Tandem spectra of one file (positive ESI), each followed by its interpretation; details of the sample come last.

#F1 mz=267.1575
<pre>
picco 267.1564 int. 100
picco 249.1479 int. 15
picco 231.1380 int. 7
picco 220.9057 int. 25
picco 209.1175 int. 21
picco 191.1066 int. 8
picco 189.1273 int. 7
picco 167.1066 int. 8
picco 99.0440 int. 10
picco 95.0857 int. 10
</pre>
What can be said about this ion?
Mass differences fit H2O to 249.1479, 2 H2O to 231.1380. Small ions: 95.0857 C7H11+. Formula: undetermined. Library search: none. Retention time: 474 s.

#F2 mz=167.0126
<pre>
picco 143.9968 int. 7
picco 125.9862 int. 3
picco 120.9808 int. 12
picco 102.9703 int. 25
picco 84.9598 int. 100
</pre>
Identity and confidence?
Reads as inorganic or metal-containing ion. Confidence 0.80. Retention time: 487 s.

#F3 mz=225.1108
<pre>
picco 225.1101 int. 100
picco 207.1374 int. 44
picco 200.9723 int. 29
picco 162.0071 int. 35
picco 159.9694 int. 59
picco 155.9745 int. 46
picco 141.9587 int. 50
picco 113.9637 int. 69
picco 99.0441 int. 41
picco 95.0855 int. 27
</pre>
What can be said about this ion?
Tentative composition C10H18NaO4+. This spectrum alone may not be enough to confirm it. Much of the strong signal is not assigned to this ion. Retention time: 490 s.

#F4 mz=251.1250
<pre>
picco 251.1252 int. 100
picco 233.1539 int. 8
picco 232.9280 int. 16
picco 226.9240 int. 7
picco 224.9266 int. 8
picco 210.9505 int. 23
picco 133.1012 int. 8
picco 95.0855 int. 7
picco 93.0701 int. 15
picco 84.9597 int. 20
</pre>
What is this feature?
Tentative composition C12H20NaO4+. A better scan would help confirm this. Retention time: 479 s.

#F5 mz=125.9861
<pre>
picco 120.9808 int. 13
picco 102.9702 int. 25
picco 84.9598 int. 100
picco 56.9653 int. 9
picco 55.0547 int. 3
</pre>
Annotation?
Reads as calcium adduct ion (CaC3H4NO2+). Confidence 0.65. Retention time: 490 s.

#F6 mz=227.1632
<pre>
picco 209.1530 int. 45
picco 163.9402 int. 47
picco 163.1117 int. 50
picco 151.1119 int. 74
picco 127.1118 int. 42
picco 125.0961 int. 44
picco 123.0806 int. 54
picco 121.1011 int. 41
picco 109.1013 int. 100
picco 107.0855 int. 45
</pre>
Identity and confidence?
Mass differences fit H2O to 209.1530. Small ions: 109.1013 C8H13+, 107.0855 C8H11+. Formula: undetermined. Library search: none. Retention time: 494 s.

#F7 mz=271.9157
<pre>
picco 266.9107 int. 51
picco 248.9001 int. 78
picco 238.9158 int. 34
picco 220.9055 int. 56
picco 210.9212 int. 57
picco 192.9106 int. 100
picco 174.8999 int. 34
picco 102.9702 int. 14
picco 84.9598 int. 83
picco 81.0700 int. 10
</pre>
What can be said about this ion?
Reads as inorganic or metal-containing ion. Confidence 0.80. Retention time: 478 s.

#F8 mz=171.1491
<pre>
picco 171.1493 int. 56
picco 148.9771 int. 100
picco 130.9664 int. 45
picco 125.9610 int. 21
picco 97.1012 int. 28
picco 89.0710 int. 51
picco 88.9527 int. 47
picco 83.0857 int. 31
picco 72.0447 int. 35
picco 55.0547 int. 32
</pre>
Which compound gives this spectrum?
C9H19N2O+; most likely C9H18N2O as [M+H]+. No structure assigned. Much of the strong signal is not assigned to this ion. Retention time: 484 s.

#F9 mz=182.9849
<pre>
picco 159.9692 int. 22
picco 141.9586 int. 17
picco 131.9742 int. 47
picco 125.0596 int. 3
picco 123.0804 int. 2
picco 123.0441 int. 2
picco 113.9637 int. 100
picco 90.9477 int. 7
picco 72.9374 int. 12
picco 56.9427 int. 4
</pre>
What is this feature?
Reads as inorganic or metal-containing ion. Confidence 0.80. Retention time: 487 s.

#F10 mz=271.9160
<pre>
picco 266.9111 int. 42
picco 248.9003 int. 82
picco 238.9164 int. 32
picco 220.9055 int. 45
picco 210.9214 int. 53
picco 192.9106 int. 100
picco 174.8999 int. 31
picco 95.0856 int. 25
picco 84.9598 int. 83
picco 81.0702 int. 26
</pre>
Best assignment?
Reads as inorganic or metal-containing ion. Confidence 0.80. Retention time: 491 s.

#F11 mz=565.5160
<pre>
picco 265.2522 int. 100 = C18H33O+
picco 247.2420 int. 51 = C18H31+
picco 135.1168 int. 34
picco 97.1013 int. 36 = C7H13+
picco 95.0856 int. 38 = C7H11+
picco 83.0857 int. 38 = C6H11+
picco 81.0701 int. 36 = C6H9+
picco 71.0859 int. 32 = C5H11+
picco 69.0702 int. 33 = C5H9+
picco 57.0704 int. 35 = C4H9+
</pre>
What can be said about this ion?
Ion formula C36H69O4+; adduct and structure open. Class: Fatty Acyls. A better scan would help confirm this. Confidence 0.90. Retention time: 460 s.

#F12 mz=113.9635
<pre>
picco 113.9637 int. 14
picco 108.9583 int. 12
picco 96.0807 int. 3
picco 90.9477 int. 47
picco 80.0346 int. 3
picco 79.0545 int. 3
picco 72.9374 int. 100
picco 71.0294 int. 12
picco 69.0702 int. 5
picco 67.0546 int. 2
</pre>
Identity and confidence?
Reads as iron adduct ion (FeC2H4NO+). Confidence 0.97. Retention time: 496 s.

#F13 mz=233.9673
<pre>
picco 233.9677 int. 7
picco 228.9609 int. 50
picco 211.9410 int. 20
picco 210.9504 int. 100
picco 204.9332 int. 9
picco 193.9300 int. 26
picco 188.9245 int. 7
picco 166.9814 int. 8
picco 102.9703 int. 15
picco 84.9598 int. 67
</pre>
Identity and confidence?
Reads as inorganic or metal-containing ion. Confidence 0.80. Retention time: 481 s.

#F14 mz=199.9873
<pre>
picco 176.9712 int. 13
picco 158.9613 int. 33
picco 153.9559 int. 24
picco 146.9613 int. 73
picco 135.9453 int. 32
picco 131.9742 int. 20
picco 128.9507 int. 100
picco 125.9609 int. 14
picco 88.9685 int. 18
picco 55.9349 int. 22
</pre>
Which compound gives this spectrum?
Reads as inorganic or metal-containing ion. Confidence 0.80. Retention time: 472 s.

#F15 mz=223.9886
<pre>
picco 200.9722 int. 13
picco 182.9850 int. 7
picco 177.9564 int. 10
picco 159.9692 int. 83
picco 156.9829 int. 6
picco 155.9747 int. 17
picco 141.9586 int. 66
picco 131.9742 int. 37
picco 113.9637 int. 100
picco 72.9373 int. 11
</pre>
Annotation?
Reads as inorganic or metal-containing ion. Confidence 0.80. Retention time: 472 s.

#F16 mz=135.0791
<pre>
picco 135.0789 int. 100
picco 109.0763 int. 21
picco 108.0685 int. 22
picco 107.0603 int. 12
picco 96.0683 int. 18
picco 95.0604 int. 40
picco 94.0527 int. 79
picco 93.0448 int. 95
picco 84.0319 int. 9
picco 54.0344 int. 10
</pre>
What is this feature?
Mass differences fit HCN to 108.0685. Small ions: 95.0604 C5H7N2+. Formula: undetermined. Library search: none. Retention time: 454 s.

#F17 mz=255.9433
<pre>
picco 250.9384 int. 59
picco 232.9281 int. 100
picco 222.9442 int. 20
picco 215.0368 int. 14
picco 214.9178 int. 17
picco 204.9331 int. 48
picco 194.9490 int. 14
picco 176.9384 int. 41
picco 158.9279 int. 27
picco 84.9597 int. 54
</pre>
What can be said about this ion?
Reads as inorganic or metal-containing ion. Confidence 0.80. Retention time: 481 s.

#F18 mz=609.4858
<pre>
picco 609.4852 int. 100 = precursor
picco 548.4925 int. 10 = C37H65NaO+•
picco 330.2527 int. 19
picco 327.2269 int. 37 = C20H32NaO2+
picco 311.2932 int. 12 = C20H39O2+
picco 265.2516 int. 12
picco 247.2420 int. 10 = C18H31+
picco 135.1165 int. 8
picco 97.1011 int. 9 = C7H13+
picco 95.0855 int. 8 = C7H11+
</pre>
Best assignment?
Tentatively the lipid FA 36:5;O2 ethyl ester (C38H66O4, [M+Na]+). This ion alone may not settle the call. Confidence 0.63. Retention time: 459 s.

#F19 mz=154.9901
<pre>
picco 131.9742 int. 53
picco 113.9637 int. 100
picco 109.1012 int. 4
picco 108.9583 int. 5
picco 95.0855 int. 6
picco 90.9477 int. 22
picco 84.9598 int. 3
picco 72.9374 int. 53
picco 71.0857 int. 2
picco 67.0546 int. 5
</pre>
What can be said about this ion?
Reads as inorganic or metal-containing ion. Confidence 0.80. Retention time: 488 s.

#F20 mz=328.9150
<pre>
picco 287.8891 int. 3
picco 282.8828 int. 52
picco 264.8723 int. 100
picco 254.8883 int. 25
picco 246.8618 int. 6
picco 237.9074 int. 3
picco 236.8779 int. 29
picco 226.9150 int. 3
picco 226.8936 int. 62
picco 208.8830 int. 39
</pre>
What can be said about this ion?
Reads as inorganic or metal-containing ion. Confidence 0.80. Retention time: 477 s.

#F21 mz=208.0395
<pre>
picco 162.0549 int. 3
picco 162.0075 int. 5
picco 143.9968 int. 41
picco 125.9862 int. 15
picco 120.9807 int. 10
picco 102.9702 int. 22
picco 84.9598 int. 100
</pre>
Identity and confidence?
Reads as calcium adduct ion (CaC7H10N3O2+). Confidence 0.80. Retention time: 479 s.

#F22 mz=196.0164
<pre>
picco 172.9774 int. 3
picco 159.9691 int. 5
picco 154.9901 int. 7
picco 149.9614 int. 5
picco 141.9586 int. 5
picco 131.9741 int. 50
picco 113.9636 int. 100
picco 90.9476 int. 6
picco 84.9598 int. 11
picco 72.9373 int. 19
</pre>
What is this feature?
Reads as inorganic or metal-containing ion. Confidence 0.80. Retention time: 466 s.

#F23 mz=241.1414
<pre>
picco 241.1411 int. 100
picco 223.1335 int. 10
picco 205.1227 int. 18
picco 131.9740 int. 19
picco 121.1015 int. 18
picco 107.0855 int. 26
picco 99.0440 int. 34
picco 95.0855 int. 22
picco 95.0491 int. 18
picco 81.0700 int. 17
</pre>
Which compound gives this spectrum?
Ranked ion formulas (unconfirmed): C13H21O4+, score 0.57. Top candidate: [M+H]+ of C13H20O4. Under C13H21O4+: assigned ions: 223.1335 C13H19O3+, 205.1227 C13H17O2+, 107.0855 C8H11+, 99.0440 C5H7O2+, 95.0855 C7H11+, 95.0491 C6H7O+, 81.0700 C6H9+. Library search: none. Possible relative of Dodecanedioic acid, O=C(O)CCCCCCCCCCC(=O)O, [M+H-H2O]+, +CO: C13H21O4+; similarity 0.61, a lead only. Retention time: 484 s.

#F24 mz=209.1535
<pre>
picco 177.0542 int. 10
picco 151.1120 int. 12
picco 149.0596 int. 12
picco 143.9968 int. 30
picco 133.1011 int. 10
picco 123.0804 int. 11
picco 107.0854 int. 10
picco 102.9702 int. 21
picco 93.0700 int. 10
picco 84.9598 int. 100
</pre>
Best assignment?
Ion formula C13H21O2+; adduct and structure open. A better scan would help confirm this. Much of the strong signal is not assigned to this ion. Retention time: 492 s.

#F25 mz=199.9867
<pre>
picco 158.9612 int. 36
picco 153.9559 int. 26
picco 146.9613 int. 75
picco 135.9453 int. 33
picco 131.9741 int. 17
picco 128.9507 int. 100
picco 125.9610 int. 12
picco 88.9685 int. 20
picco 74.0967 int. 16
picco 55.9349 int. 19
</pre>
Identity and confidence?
Reads as inorganic or metal-containing ion. Confidence 0.80. Retention time: 482 s.

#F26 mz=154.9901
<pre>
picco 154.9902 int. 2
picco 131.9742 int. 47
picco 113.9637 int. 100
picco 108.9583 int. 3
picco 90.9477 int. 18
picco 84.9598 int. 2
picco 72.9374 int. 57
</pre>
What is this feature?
Reads as inorganic or metal-containing ion. Confidence 0.80. Retention time: 477 s.

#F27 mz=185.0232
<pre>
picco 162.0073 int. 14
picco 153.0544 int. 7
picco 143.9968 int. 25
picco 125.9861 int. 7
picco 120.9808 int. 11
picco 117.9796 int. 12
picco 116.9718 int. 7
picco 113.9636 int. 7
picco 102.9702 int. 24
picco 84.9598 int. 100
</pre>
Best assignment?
Reads as calcium adduct ion (CaC5H9N2O3+). Confidence 0.93. Retention time: 491 s.

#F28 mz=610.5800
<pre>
picco 311.2939 int. 100 = C20H39O2+
picco 265.2523 int. 86 = C18H33O+
picco 247.2420 int. 89 = C18H31+
picco 149.1326 int. 35 = C11H17+
picco 135.1168 int. 44
picco 121.1012 int. 39
picco 97.1013 int. 42 = C7H13+
picco 95.0856 int. 47 = C7H11+
picco 83.0857 int. 39 = C6H11+
picco 81.0701 int. 34 = C6H9+
</pre>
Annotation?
Tentatively 2-[(Z)-octadec-9-enoyl]oxyethyl octadecanoate, CCCCCCCCC=CCCCCCCCC(=O)OCCOC(=O)CCCCCCCCCCCCCCCCC or a related isomer (C38H72O4, [M+NH4]+). Confidence 0.52. Retention time: 450 s.

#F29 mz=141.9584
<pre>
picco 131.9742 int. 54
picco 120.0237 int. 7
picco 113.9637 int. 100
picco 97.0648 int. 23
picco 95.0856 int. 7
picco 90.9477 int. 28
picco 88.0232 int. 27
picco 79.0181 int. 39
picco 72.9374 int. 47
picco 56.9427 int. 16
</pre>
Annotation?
Reads as inorganic or metal-containing ion. Confidence 0.80. Retention time: 483 s.

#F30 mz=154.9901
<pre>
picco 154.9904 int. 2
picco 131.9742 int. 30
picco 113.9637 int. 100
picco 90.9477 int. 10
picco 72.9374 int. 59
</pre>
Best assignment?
Reads as inorganic or metal-containing ion. Confidence 0.80. Retention time: 465 s.

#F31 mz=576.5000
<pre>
picco 576.4973 int. 100 = precursor
picco 516.4767 int. 12
picco 236.1343 int. 8
picco 235.1303 int. 32 = C12H20NaO3+
picco 109.1013 int. 3 = C8H13+
picco 95.0856 int. 8 = C7H11+
picco 81.0701 int. 4 = C6H9+
picco 73.0288 int. 3 = C3H5O2+
picco 69.0704 int. 3 = C5H9+
picco 67.0546 int. 3 = C5H7+
</pre>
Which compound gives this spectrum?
C34H67NNaO4+; most likely C34H67NO4 as [M+Na]+. No structure assigned. Confidence 0.83. Retention time: 458 s.

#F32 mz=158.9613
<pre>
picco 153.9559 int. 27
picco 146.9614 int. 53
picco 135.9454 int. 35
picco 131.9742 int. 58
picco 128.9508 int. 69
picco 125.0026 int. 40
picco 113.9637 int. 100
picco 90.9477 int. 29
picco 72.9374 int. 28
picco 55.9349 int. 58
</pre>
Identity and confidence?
Reads as inorganic or metal-containing ion. Confidence 0.80. Retention time: 480 s.

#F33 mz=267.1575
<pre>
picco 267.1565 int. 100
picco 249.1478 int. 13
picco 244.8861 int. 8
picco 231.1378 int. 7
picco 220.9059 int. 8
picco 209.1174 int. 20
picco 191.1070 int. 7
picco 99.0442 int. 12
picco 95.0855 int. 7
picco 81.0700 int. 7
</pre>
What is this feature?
Mass differences fit H2O to 249.1478, 2 H2O to 231.1378. Ranked ion formulas (unconfirmed): C15H23O4+, score 0.84. Under C15H23O4+: peaks explained: 249.1478 C15H21O3+, 231.1378 C15H19O2+, 209.1174 C12H17O3+, 191.1070 C12H15O2+, 99.0442 C5H7O2+, 95.0855 C7H11+, 81.0700 C6H9+. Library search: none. Retention time: 484 s.

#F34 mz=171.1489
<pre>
picco 171.1493 int. 100 = precursor
picco 154.1335 int. 3
picco 111.0917 int. 4 = C6H11N2+ (loss of C3H8O)
picco 100.1120 int. 3
picco 97.1009 int. 3
picco 89.0710 int. 90 = C3H9N2O+ (loss of C6H10)
picco 83.0857 int. 20 = C6H11+ (loss of C3H8N2O)
picco 72.0447 int. 59 = C3H6NO+ (loss of C6H13N)
picco 69.0703 int. 3
picco 55.0548 int. 13 = C4H7+
</pre>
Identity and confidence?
C9H19N2O+; most likely C9H18N2O as [M+H]+. No structure assigned. Confidence 0.90. Retention time: 455 s.
Structure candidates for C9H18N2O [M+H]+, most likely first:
  3-Cyclohexyl-1,1-dimethylurea, CN(C)C(=O)NC1CCCCC1 (28%)
  something else (72%)

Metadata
Source: Homo sapiens
MS platform: Q Exactive
Study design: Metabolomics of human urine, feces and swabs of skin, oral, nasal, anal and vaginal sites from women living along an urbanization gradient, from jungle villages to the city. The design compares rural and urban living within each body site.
Extract: ethanol-water (9:1)
Method: C18 positive ESI, Q Exactive
Clinical group: healthy
Material: feces
Dataset: Amerindians UrbanizationGradient
